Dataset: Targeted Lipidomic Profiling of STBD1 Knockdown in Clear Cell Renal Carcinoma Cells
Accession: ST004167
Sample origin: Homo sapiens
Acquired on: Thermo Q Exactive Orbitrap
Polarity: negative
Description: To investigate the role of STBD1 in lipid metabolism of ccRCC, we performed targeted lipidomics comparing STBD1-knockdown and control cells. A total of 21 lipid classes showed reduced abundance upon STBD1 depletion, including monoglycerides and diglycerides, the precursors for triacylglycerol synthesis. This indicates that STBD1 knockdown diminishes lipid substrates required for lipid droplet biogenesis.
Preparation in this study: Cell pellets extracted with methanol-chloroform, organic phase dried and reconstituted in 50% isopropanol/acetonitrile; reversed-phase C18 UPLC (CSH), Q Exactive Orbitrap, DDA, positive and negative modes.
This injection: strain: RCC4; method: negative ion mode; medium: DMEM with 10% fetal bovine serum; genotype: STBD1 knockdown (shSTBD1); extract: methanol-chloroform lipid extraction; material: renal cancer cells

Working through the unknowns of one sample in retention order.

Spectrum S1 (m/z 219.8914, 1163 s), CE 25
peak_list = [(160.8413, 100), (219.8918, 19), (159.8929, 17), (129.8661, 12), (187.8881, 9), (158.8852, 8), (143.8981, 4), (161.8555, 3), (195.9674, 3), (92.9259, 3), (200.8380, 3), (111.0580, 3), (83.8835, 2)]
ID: Likely inorganic or metal-containing ion. (p = 0.80)

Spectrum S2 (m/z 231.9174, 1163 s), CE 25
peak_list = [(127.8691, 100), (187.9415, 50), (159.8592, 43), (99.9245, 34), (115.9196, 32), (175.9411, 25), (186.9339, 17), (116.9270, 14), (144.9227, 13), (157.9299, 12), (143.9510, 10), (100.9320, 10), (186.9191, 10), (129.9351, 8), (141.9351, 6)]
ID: Likely inorganic or metal-containing ion. (p = 0.80) The spectrum may be mixed.

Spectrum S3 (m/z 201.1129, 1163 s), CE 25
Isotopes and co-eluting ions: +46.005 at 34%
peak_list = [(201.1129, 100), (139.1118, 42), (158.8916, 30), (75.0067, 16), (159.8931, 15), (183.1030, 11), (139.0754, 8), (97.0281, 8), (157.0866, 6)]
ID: Tentative composition C10H17O4-. This spectrum alone may not be enough to confirm it.

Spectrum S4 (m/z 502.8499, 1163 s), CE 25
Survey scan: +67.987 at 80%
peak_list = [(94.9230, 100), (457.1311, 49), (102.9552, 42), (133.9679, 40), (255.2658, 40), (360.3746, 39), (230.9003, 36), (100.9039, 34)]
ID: Likely inorganic or metal-containing ion. (p = 0.80)

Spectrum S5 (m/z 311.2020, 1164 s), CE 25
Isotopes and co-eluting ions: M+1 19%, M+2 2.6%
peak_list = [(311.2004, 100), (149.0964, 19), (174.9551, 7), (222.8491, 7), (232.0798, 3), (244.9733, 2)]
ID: Ion C21H27O2-, likely [M-H]- of C21H28O2; structure open.

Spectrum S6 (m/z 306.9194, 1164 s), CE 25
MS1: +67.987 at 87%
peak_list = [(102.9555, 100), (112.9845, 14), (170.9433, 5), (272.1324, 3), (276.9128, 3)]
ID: Likely inorganic or metal-containing ion. (p = 0.80)

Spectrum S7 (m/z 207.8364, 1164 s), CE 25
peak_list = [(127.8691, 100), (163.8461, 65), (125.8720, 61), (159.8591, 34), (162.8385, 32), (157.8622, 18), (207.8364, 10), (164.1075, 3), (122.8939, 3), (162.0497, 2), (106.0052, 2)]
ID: Likely inorganic or metal-containing ion. (p = 0.80)

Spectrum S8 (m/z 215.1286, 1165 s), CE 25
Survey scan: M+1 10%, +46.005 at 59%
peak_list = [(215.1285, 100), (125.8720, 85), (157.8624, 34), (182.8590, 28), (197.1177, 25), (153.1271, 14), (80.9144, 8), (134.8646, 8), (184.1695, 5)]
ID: Tentative composition C11H19O4-. A better scan would help confirm this.
